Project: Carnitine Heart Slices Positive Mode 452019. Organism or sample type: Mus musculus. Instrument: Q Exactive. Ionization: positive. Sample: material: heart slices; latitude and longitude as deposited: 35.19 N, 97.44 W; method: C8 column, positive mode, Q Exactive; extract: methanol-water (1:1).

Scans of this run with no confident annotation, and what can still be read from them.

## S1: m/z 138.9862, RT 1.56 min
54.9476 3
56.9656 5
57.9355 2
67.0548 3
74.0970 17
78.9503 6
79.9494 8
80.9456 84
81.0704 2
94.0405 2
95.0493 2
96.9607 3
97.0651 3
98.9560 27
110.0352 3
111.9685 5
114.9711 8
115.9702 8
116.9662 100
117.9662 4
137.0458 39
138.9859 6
Likely inorganic or metal-containing ion. Confidence 0.80.

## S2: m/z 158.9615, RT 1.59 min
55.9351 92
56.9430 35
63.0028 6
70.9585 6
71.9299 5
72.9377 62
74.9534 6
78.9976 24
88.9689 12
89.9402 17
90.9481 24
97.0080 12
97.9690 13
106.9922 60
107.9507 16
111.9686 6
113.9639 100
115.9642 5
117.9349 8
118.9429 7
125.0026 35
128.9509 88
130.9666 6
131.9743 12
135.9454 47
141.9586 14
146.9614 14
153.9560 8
Likely inorganic or metal-containing ion. Confidence 0.80.

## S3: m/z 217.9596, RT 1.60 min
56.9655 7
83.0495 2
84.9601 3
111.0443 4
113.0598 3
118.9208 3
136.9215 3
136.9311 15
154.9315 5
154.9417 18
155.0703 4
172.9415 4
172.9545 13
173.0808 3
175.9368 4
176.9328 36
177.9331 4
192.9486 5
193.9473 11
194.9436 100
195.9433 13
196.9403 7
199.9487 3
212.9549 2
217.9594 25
Likely inorganic or metal-containing ion. Confidence 0.80.

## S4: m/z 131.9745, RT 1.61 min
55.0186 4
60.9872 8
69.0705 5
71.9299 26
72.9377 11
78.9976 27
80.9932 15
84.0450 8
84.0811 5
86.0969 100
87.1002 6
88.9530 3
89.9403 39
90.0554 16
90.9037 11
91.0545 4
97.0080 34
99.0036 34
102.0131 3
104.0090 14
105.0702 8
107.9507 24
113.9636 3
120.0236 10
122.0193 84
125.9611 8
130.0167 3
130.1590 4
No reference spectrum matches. No confident formula.

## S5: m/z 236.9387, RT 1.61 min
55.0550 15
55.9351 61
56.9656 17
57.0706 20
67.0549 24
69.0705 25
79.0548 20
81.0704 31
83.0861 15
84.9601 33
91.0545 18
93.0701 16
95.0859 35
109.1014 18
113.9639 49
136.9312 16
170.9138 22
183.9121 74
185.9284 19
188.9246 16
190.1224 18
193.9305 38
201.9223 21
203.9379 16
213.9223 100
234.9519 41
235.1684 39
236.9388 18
Likely inorganic or metal-containing ion. This scan alone may not settle the call. Confidence 0.78.

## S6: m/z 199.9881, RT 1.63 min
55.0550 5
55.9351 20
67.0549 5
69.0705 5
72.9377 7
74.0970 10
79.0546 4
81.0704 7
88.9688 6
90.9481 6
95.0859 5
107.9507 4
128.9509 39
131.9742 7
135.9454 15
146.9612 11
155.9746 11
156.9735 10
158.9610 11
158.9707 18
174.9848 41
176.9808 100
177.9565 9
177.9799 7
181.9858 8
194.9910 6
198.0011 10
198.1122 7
Likely inorganic or metal-containing ion. Confidence 0.80.

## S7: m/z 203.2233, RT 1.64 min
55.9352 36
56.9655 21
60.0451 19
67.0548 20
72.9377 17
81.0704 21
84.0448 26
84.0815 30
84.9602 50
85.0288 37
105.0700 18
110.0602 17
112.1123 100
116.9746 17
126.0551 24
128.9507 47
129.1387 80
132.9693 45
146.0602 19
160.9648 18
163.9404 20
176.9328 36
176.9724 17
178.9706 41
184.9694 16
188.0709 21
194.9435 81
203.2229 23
Ion formula C10H27N4+; adduct and structure open. Much of the strong signal is not assigned to this ion.

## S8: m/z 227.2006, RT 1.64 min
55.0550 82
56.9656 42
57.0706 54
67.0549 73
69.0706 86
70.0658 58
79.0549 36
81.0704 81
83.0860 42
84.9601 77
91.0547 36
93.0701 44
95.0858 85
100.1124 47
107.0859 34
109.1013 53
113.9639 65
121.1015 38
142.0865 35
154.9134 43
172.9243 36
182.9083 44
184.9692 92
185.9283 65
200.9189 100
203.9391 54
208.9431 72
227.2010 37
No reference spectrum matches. No confident formula. By mass alone: 109.1013 C8H13+, 95.0858 C7H11+, 83.0860 C6H11+, 81.0704 C6H9+, 69.0706 C5H9+, 67.0549 C5H7+, 57.0706 C4H9+, 55.0550 C4H7+.

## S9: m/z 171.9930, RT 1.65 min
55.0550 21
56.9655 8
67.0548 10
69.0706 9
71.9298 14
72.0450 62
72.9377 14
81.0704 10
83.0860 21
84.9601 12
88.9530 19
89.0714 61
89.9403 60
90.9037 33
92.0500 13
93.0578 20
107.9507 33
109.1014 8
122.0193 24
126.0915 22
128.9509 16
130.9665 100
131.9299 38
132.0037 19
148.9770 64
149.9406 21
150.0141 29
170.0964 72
Likely inorganic or metal-containing ion. This scan alone may not settle the call. Confidence 0.78.

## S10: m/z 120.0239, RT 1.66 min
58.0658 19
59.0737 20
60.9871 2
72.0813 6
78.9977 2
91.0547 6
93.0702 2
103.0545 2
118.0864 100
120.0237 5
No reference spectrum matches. No confident formula.

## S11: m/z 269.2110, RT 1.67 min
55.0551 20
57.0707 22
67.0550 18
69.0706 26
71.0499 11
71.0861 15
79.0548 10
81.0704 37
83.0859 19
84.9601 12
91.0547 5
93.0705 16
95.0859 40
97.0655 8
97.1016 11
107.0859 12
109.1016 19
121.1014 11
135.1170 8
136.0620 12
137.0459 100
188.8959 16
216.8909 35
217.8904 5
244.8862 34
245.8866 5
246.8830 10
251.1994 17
Ion formula C16H29O3+; adduct and structure open. Confidence 0.97.
Peak formulas, by exact mass: 135.1170 = C10H15+ (loss of C6H14O3); 121.1014 = C9H13+ (loss of C7H16O3); 109.1016 = C8H13+ (loss of C8H16O3); 107.0859 = C8H11+ (loss of C8H18O3); 97.1016 = C7H13+ (loss of C9H16O3); 97.0655 = C6H9O+ (loss of C10H20O2); 95.0859 = C7H11+ (loss of C9H18O3); 93.0705 = C7H9+ (loss of C9H20O3); 91.0547 = C7H7+ (loss of C9H22O3); 83.0859 = C6H11+ (loss of C10H18O3); 81.0704 = C6H9+ (loss of C10H20O3); 79.0548 = C6H7+ (loss of C10H22O3); 71.0861 = C5H11+ (loss of C11H18O3); 71.0499 = C4H7O+ (loss of C12H22O2); 69.0706 = C5H9+; 67.0550 = C5H7+; 57.0707 = C4H9+; 55.0551 = C4H7+

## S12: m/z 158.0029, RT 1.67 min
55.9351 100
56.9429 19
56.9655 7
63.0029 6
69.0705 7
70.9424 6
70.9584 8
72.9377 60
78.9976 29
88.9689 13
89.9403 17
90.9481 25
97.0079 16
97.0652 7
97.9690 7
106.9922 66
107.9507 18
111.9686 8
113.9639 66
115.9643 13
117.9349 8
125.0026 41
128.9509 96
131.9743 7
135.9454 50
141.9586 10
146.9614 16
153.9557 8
Likely inorganic or metal-containing ion. Confidence 0.80.

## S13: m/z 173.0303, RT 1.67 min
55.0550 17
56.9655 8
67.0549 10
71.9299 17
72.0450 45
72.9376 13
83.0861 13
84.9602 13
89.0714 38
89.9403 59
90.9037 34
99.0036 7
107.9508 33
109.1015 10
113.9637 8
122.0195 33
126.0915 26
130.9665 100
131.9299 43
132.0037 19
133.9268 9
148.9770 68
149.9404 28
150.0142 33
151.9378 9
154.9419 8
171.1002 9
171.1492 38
Likely inorganic or metal-containing ion. Confidence 0.80.

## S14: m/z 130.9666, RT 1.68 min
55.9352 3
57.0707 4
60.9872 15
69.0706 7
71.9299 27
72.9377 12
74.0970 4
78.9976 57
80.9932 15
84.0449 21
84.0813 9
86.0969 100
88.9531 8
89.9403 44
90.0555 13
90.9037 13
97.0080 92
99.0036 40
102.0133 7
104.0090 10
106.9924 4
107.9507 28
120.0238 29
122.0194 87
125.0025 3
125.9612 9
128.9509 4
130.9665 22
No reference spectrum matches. No confident formula.

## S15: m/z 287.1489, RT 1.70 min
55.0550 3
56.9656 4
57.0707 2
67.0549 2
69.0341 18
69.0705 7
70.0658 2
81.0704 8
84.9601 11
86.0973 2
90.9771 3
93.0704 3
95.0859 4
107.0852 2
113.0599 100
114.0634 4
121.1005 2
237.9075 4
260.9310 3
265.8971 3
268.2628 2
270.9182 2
Likely C=C(C)C(=O)OCCOCCOCCOC(=O)C(=C)C (C14H22O6, [M+H]+). Confidence 0.71.
Peak formulas, by exact mass: 113.0599 = C6H9O2+ from *CCOC(=O)C(=C)C; 95.0859 = C7H11+ (loss of C7H12O6); 81.0704 = C6H9+; 69.0705 = C5H9+; 69.0341 = C4H5O+ from *C(=O)C(=C)C
Ranked candidates for C14H22O6 [M+H]+: C=C(C)C(=O)OCCOCCOCCOC(=O)C(=C)C, p=71%; none of these, p=29%

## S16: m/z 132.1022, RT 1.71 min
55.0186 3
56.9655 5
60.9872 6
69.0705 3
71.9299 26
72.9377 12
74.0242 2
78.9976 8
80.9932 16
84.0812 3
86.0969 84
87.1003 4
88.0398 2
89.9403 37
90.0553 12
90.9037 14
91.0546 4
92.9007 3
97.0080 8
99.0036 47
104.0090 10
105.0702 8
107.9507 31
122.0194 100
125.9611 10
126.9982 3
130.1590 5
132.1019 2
C6H14NO2+; most likely C6H13NO2 as [M+H]+. No structure assigned. Much of the strong signal is not assigned to this ion.

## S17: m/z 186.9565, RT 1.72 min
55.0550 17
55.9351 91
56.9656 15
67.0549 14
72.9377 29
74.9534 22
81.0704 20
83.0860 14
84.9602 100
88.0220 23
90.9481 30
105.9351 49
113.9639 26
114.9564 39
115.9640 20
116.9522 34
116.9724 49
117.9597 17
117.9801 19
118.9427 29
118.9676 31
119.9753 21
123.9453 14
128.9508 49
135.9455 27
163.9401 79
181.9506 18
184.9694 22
Likely inorganic or metal-containing ion. Confidence 0.80.

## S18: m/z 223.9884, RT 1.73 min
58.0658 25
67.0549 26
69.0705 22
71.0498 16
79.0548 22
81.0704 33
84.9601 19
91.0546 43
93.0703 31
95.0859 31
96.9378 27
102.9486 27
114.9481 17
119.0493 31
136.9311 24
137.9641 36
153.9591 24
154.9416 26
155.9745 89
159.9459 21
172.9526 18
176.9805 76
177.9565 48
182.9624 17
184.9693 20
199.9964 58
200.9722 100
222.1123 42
Likely inorganic or metal-containing ion. This scan alone may not settle the call. Confidence 0.78.

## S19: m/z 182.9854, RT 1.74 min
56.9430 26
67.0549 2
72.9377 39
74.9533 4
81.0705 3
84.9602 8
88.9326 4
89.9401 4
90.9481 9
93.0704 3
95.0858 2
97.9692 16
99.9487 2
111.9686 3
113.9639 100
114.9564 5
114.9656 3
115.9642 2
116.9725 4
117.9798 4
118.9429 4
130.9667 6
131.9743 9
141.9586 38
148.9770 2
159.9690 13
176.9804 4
Likely inorganic or metal-containing ion. Confidence 0.80.
